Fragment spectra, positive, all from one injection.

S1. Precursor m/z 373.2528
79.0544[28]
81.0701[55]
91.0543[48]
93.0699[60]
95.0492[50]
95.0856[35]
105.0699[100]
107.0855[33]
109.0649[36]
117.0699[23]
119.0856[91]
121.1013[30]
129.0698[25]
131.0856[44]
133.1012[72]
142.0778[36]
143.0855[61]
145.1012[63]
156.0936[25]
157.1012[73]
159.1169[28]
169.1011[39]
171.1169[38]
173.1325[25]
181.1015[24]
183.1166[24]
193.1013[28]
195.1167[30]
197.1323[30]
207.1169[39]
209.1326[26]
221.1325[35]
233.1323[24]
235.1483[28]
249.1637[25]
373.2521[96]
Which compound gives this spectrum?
Ion formula probably C27H33O+. This ion alone may not settle the call. RT 737 s.
Fragment ions: 373.2521 = precursor; 249.1637 = C19H21+; 235.1483 = C18H19+; 233.1323 = C18H17+; 221.1325 = C17H17+; 209.1326 = C16H17+; 207.1169 = C16H15+; 197.1323 = C15H17+; 195.1167 = C15H15+; 193.1013 = C15H13+; 183.1166 = C14H15+; 181.1015 = C14H13+; 173.1325 = C13H17+; 171.1169 = C13H15+; 169.1011 = C13H13+; 159.1169 = C12H15+; 157.1012 = C12H13+; 156.0936 = C12H12+•; 145.1012 = C11H13+; 143.0855 = C11H11+; 142.0778 = C11H10+•; 133.1012 = C10H13+; 131.0856 = C10H11+; 129.0698 = C10H9+; 121.1013 = C9H13+; 119.0856 = C9H11+; 117.0699 = C9H9+; 109.0649 = C7H9O+; 107.0855 = C8H11+; 105.0699 = C8H9+; 95.0856 = C7H11+; 95.0492 = C6H7O+; 93.0699 = C7H9+; 91.0543 = C7H7+; 81.0701 = C6H9+; 79.0544 = C6H7+

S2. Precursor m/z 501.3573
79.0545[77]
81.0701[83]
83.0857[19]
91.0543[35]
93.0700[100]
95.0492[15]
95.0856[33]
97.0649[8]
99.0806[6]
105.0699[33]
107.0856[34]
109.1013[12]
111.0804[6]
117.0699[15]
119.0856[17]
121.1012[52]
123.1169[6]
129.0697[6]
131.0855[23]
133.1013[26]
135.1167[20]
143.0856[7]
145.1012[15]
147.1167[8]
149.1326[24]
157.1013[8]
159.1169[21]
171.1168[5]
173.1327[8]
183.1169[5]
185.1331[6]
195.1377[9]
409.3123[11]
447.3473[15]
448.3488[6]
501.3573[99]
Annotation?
Ion formula probably C31H49O5+. RT 738 s.
Fragment ions: 501.3573 = precursor; 447.3473 = C28H47O4+ loss of C3H2O; 195.1377 = C12H19O2+; 185.1331 = C14H17+; 183.1169 = C14H15+; 173.1327 = C13H17+; 171.1168 = C13H15+; 159.1169 = C12H15+; 157.1013 = C12H13+; 149.1326 = C11H17+; 147.1167 = C11H15+; 145.1012 = C11H13+; 143.0856 = C11H11+; 135.1167 = C10H15+; 133.1013 = C10H13+; 131.0855 = C10H11+; 129.0697 = C10H9+; 123.1169 = C9H15+; 121.1012 = C9H13+; 119.0856 = C9H11+; 117.0699 = C9H9+; 111.0804 = C7H11O+; 109.1013 = C8H13+; 107.0856 = C8H11+; 105.0699 = C8H9+; 99.0806 = C6H11O+; 97.0649 = C6H9O+; 95.0856 = C7H11+; 95.0492 = C6H7O+; 93.0700 = C7H9+; 91.0543 = C7H7+; 83.0857 = C6H11+; 81.0701 = C6H9+; 79.0545 = C6H7+

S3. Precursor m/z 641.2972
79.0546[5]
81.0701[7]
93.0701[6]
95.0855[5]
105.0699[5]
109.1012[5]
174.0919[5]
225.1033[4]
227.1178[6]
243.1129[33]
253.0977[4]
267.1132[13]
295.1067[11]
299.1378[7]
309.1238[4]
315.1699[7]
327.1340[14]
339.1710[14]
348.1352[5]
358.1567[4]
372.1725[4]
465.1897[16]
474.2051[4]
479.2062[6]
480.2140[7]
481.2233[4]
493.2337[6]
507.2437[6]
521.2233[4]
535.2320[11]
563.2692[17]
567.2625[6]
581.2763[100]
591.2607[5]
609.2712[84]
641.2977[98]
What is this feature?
Losses from the precursor: CH4O to 609.2712, C2H4O2 to 581.2763. Low-mass fragments fit 105.0699 C8H9+, 95.0855 C7H11+, 93.0701 C7H9+, 81.0701 C6H9+, 79.0546 C6H7+. RT 738 s.

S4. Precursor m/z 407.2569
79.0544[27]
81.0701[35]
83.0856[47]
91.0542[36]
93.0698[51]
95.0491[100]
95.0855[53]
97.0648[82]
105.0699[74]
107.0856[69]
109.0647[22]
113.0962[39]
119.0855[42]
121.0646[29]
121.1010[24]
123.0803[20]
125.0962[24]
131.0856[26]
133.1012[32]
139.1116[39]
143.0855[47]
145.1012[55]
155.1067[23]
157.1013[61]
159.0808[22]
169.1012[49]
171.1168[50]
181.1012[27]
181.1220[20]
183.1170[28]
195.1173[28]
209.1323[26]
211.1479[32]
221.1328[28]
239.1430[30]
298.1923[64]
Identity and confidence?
Ion formula probably C27H35O3+. RT 740 s.
Fragment ions: 298.1923 = C20H26O2+•; 239.1430 = C17H19O+; 221.1328 = C17H17+; 211.1479 = C16H19+; 209.1323 = C16H17+; 195.1173 = C15H15+; 183.1170 = C14H15+; 181.1220 = C11H17O2+; 181.1012 = C14H13+; 171.1168 = C13H15+; 169.1012 = C13H13+; 159.0808 = C11H11O+; 157.1013 = C12H13+; 155.1067 = C9H15O2+; 145.1012 = C11H13+; 143.0855 = C11H11+; 139.1116 = C9H15O+; 133.1012 = C10H13+; 131.0856 = C10H11+; 125.0962 = C8H13O+; 123.0803 = C8H11O+; 121.1010 = C9H13+; 121.0646 = C8H9O+; 119.0855 = C9H11+; 113.0962 = C7H13O+; 109.0647 = C7H9O+; 107.0856 = C8H11+; 105.0699 = C8H9+; 97.0648 = C6H9O+; 95.0855 = C7H11+; 95.0491 = C6H7O+; 93.0698 = C7H9+; 91.0542 = C7H7+; 83.0856 = C6H11+; 81.0701 = C6H9+; 79.0544 = C6H7+

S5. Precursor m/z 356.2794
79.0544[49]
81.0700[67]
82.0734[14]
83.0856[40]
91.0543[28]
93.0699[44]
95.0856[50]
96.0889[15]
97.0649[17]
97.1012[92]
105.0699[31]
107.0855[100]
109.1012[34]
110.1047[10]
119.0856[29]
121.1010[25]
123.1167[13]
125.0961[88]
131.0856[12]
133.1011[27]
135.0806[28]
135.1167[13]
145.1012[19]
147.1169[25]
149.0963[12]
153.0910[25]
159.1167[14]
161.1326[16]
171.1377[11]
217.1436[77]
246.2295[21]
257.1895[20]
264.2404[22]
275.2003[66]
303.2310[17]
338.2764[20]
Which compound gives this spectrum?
Likely formula C20H34O4 ([M+NH4]+, ion C20H38NO4+). RT 740 s.
Fragment ions: 303.2310 = C20H31O2+ loss of 2 H2O + NH3; 275.2003 = C18H27O2+ loss of C2H11NO2; 257.1895 = C18H25O+ loss of C2H13NO3; 217.1436 = C11H21O4+; 171.1377 = C10H19O2+; 161.1326 = C12H17+; 159.1167 = C12H15+; 153.0910 = C9H13O2+; 149.0963 = C10H13O+; 147.1169 = C11H15+; 145.1012 = C11H13+; 135.1167 = C10H15+; 135.0806 = C9H11O+; 133.1011 = C10H13+; 131.0856 = C10H11+; 125.0961 = C8H13O+; 123.1167 = C9H15+; 121.1010 = C9H13+; 119.0856 = C9H11+; 109.1012 = C8H13+; 107.0855 = C8H11+; 105.0699 = C8H9+; 97.1012 = C7H13+; 97.0649 = C6H9O+; 95.0856 = C7H11+; 93.0699 = C7H9+; 91.0543 = C7H7+; 83.0856 = C6H11+; 81.0700 = C6H9+; 79.0544 = C6H7+

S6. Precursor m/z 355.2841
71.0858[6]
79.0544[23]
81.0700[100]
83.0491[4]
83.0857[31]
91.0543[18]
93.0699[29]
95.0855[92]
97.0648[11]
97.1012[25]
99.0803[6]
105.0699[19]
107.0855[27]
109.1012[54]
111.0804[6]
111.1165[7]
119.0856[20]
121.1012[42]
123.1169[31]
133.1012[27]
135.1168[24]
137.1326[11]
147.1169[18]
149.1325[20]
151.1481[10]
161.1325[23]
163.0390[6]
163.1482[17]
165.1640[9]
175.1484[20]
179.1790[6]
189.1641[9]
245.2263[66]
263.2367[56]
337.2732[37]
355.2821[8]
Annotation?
Likely formula C21H38O4 ([M+H]+, ion C21H39O4+). RT 741 s.
Fragment ions: 355.2821 = precursor; 337.2732 = C21H37O3+ loss of H2O; 263.2367 = C18H31O+ loss of C3H8O3; 245.2263 = C18H29+; 189.1641 = C14H21+; 179.1790 = C13H23+; 175.1484 = C13H19+; 165.1640 = C12H21+; 163.1482 = C12H19+; 161.1325 = C12H17+; 151.1481 = C11H19+; 149.1325 = C11H17+; 147.1169 = C11H15+; 137.1326 = C10H17+; 135.1168 = C10H15+; 133.1012 = C10H13+; 123.1169 = C9H15+; 121.1012 = C9H13+; 119.0856 = C9H11+; 111.1165 = C8H15+; 111.0804 = C7H11O+; 109.1012 = C8H13+; 107.0855 = C8H11+; 105.0699 = C8H9+; 99.0803 = C6H11O+; 97.1012 = C7H13+; 97.0648 = C6H9O+; 95.0855 = C7H11+; 93.0699 = C7H9+; 91.0543 = C7H7+; 83.0857 = C6H11+; 83.0491 = C5H7O+; 81.0700 = C6H9+; 79.0544 = C6H7+; 71.0858 = C5H11+

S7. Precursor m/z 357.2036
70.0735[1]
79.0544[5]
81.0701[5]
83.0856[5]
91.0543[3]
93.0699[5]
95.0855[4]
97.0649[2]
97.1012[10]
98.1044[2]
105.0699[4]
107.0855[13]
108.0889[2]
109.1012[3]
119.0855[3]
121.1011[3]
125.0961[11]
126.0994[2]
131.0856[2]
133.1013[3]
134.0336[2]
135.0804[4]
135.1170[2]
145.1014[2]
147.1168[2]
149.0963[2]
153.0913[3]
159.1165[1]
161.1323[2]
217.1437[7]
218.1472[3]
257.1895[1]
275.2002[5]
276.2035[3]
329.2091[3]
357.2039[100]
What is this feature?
Ion formula probably C20H30NaO4+. This ion alone may not settle the call. RT 742 s.
Fragment ions: 357.2039 = precursor; 329.2091 = C19H30NaO3+ loss of CO; 275.2002 = C18H27O2+ loss of C2H3NaO2; 257.1895 = C18H25O+; 217.1437 = C11H21O4+; 161.1323 = C12H17+; 159.1165 = C12H15+; 153.0913 = C9H13O2+; 149.0963 = C10H13O+; 147.1168 = C11H15+; 145.1014 = C11H13+; 135.1170 = C10H15+; 135.0804 = C9H11O+; 133.1013 = C10H13+; 131.0856 = C10H11+; 125.0961 = C8H13O+; 121.1011 = C9H13+; 119.0855 = C9H11+; 109.1012 = C8H13+; 107.0855 = C8H11+; 105.0699 = C8H9+; 97.1012 = C7H13+; 97.0649 = C6H9O+; 95.0855 = C7H11+; 93.0699 = C7H9+; 91.0543 = C7H7+; 83.0856 = C6H11+; 81.0701 = C6H9+; 79.0544 = C6H7+

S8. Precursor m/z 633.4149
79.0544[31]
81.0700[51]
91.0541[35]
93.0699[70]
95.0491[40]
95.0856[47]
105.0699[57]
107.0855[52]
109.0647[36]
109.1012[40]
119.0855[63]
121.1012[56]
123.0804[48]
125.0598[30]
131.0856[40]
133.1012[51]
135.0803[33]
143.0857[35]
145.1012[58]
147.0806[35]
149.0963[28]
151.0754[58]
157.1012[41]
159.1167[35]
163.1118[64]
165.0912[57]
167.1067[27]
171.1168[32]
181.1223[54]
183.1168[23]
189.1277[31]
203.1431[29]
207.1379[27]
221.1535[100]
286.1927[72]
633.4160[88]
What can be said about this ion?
Ion formula probably C40H57O6+. RT 746 s.
Fragment ions: 633.4160 = precursor; 286.1927 = C19H26O2+•; 221.1535 = C14H21O2+; 207.1379 = C13H19O2+; 203.1431 = C14H19O+; 189.1277 = C13H17O+; 183.1168 = C14H15+; 181.1223 = C11H17O2+; 171.1168 = C13H15+; 167.1067 = C10H15O2+; 165.0912 = C10H13O2+; 163.1118 = C11H15O+; 159.1167 = C12H15+; 157.1012 = C12H13+; 151.0754 = C9H11O2+; 149.0963 = C10H13O+; 147.0806 = C10H11O+; 145.1012 = C11H13+; 143.0857 = C11H11+; 135.0803 = C9H11O+; 133.1012 = C10H13+; 131.0856 = C10H11+; 125.0598 = C7H9O2+; 123.0804 = C8H11O+; 121.1012 = C9H13+; 119.0855 = C9H11+; 109.1012 = C8H13+; 109.0647 = C7H9O+; 107.0855 = C8H11+; 105.0699 = C8H9+; 95.0856 = C7H11+; 95.0491 = C6H7O+; 93.0699 = C7H9+; 91.0541 = C7H7+; 81.0700 = C6H9+; 79.0544 = C6H7+

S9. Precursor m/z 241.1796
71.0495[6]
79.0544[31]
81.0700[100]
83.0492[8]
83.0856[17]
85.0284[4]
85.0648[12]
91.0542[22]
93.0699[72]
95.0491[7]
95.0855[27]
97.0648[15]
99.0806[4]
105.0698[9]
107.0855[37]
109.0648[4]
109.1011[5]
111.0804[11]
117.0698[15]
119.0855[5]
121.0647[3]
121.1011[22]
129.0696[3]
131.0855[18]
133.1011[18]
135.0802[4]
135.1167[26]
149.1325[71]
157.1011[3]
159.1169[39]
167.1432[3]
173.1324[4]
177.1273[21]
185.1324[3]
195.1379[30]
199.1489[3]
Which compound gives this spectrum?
Tentatively the lipid FA 12:2;O ethyl ester (C14H24O3, [M+H]+). RT 747 s.
Fragment ions: 195.1379 = C12H19O2+ loss of C2H6O; 177.1273 = C12H17O+ loss of C2H8O2; 173.1324 = C13H17+ loss of CH8O3; 159.1169 = C12H15+ loss of C2H10O3; 149.1325 = C11H17+ loss of C3H8O3; 135.1167 = C10H15+; 131.0855 = C10H11+; 121.1011 = C9H13+; 119.0855 = C9H11+; 117.0698 = C9H9+; 111.0804 = C7H11O+; 109.1011 = C8H13+; 107.0855 = C8H11+; 105.0698 = C8H9+; 97.0648 = C6H9O+; 95.0855 = C7H11+; 95.0491 = C6H7O+; 93.0699 = C7H9+; 91.0542 = C7H7+; 85.0648 = C5H9O+; 85.0284 = C4H5O2+; 83.0856 = C6H11+; 83.0492 = C5H7O+; 81.0700 = C6H9+; 79.0544 = C6H7+; 71.0495 = C4H7O+

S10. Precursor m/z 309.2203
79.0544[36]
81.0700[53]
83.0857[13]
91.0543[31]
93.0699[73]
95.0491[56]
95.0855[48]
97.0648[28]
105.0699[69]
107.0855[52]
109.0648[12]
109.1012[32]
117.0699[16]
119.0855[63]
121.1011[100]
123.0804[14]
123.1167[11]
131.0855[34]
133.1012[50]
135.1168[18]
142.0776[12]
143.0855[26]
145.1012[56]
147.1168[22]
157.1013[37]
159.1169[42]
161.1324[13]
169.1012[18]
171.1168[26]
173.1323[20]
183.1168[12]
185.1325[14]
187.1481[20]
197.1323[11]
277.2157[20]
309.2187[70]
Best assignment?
Tentative formulas, best first: C22H29O+ 0.70. If C22H29O+: main product ions: 197.1323 C15H17+, 187.1481 C14H19+, 185.1325 C14H17+, 183.1168 C14H15+, 173.1323 C13H17+, 171.1168 C13H15+, 169.1012 C13H13+, 161.1324 C12H17+, 159.1169 C12H15+, 157.1013 C12H13+, 147.1168 C11H15+, 145.1012 C11H13+, 143.0855 C11H11+, 135.1168 C10H15+, 133.1012 C10H13+, 131.0855 C10H11+, 123.1167 C9H15+, 123.0804 C8H11O+, 121.1011 C9H13+, 119.0855 C9H11+, 117.0699 C9H9+, 109.1012 C8H13+, 109.0648 C7H9O+, 107.0855 C8H11+, 105.0699 C8H9+, 97.0648 C6H9O+, 95.0855 C7H11+, 95.0491 C6H7O+, 93.0699 C7H9+, 91.0543 C7H7+, 83.0857 C6H11+, 81.0700 C6H9+, 79.0544 C6H7+. RT 747 s.

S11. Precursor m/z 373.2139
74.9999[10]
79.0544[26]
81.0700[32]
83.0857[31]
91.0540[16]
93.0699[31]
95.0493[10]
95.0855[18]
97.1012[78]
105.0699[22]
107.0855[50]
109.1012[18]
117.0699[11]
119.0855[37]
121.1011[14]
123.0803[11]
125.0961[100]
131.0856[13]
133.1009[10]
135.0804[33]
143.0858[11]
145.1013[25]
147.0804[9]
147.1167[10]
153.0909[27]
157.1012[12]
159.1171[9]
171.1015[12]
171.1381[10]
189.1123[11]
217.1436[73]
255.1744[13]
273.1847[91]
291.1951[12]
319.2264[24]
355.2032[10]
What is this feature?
Ion formula probably C21H34KO3+. This ion alone may not settle the call. RT 749 s.
Fragment ions: 355.2032 = C21H32KO2+ loss of H2O; 319.2264 = C20H31O3+ loss of CH3K; 291.1951 = C18H27O3+ loss of C3H7K; 273.1847 = C18H25O2+; 255.1744 = C18H23O+; 171.1381 = C10H19O2+; 171.1015 = C9H15O3+; 159.1171 = C12H15+; 157.1012 = C12H13+; 153.0909 = C9H13O2+; 147.1167 = C11H15+; 147.0804 = C10H11O+; 145.1013 = C11H13+; 143.0858 = C11H11+; 135.0804 = C9H11O+; 133.1009 = C10H13+; 131.0856 = C10H11+; 125.0961 = C8H13O+; 123.0803 = C8H11O+; 121.1011 = C9H13+; 119.0855 = C9H11+; 117.0699 = C9H9+; 109.1012 = C8H13+; 107.0855 = C8H11+; 105.0699 = C8H9+; 97.1012 = C7H13+; 95.0855 = C7H11+; 95.0493 = C6H7O+; 93.0699 = C7H9+; 91.0540 = C7H7+; 83.0857 = C6H11+; 81.0700 = C6H9+; 79.0544 = C6H7+

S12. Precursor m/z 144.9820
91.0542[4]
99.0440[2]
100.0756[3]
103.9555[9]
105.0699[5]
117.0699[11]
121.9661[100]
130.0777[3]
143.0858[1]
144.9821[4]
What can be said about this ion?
Reads as inorganic or metal-containing ion. A better scan would help confirm this. RT 750 s.

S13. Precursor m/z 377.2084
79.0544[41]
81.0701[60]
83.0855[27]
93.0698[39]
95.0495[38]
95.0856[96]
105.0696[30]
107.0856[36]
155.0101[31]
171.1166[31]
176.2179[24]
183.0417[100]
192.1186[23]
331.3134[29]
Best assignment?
Ion formula probably C20H34KO4+. Likely class: Prenol lipids. A better scan would help confirm this. RT 750 s.
Fragment ions: 183.0417 = C7H12KO3+; 171.1166 = C13H15+; 155.0101 = C5H8KO3+; 107.0856 = C8H11+; 105.0696 = C8H9+; 95.0856 = C7H11+; 95.0495 = C6H7O+; 93.0698 = C7H9+; 83.0855 = C6H11+; 81.0701 = C6H9+; 79.0544 = C6H7+

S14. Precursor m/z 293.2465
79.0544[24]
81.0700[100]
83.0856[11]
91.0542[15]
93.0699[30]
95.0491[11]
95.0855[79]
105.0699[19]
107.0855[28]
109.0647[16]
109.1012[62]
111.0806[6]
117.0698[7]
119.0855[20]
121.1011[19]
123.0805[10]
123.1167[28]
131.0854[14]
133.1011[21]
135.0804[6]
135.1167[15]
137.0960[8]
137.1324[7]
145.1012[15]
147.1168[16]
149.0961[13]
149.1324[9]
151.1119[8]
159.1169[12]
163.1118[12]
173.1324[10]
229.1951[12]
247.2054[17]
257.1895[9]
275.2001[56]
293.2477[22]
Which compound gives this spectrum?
Tentatively the lipid FA 18:3 methyl ester (C19H32O2, [M+H]+). RT 750 s.
Fragment ions: 293.2477 = precursor; 247.2054 = C17H27O+ loss of C2H6O; 229.1951 = C17H25+ loss of C2H8O2; 163.1118 = C11H15O+; 159.1169 = C12H15+; 151.1119 = C10H15O+; 149.1324 = C11H17+; 149.0961 = C10H13O+; 147.1168 = C11H15+; 145.1012 = C11H13+; 137.1324 = C10H17+; 137.0960 = C9H13O+; 135.1167 = C10H15+; 135.0804 = C9H11O+; 133.1011 = C10H13+; 131.0854 = C10H11+; 123.1167 = C9H15+; 123.0805 = C8H11O+; 121.1011 = C9H13+; 119.0855 = C9H11+; 117.0698 = C9H9+; 111.0806 = C7H11O+; 109.1012 = C8H13+; 109.0647 = C7H9O+; 107.0855 = C8H11+; 105.0699 = C8H9+; 95.0855 = C7H11+; 95.0491 = C6H7O+; 93.0699 = C7H9+; 91.0542 = C7H7+; 83.0856 = C6H11+; 81.0700 = C6H9+; 79.0544 = C6H7+

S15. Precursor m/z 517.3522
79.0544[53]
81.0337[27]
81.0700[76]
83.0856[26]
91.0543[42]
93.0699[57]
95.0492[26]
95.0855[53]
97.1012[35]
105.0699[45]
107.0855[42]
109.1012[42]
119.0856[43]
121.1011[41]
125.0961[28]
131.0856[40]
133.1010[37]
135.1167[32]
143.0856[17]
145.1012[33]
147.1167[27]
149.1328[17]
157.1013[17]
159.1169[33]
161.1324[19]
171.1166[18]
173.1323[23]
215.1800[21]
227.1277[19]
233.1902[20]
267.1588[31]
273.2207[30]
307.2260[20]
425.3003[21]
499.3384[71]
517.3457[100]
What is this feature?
Low-mass fragments fit 173.1323 C13H17+, 171.1166 C13H15+, 161.1324 C12H17+, 159.1169 C12H15+, 157.1013 C12H13+, 149.1328 C11H17+, 147.1167 C11H15+, 145.1012 C11H13+, 143.0856 C11H11+, 135.1167 C10H15+, 133.1010 C10H13+, 131.0856 C10H11+, 125.0961 C8H13O+, 121.1011 C9H13+, 119.0856 C9H11+, 109.1012 C8H13+, 107.0855 C8H11+, 105.0699 C8H9+, 97.1012 C7H13+, 95.0855 C7H11+, 95.0492 C6H7O+, 93.0699 C7H9+, 91.0543 C7H7+, 83.0856 C6H11+, 81.0700 C6H9+, 81.0337 C5H5O+, 79.0544 C6H7+. Commonly read as 91.0543 (benzyl or tropylium), though other structures fit. RT 752 s.

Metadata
Organism or sample type: Solanum lycopersicum
Mass spectrometer: Q Exactive
Material: Leaves
Extract: methanol-water (1:1)
Method: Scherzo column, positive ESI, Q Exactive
Data set: Tomato Endophyte Positive Mode
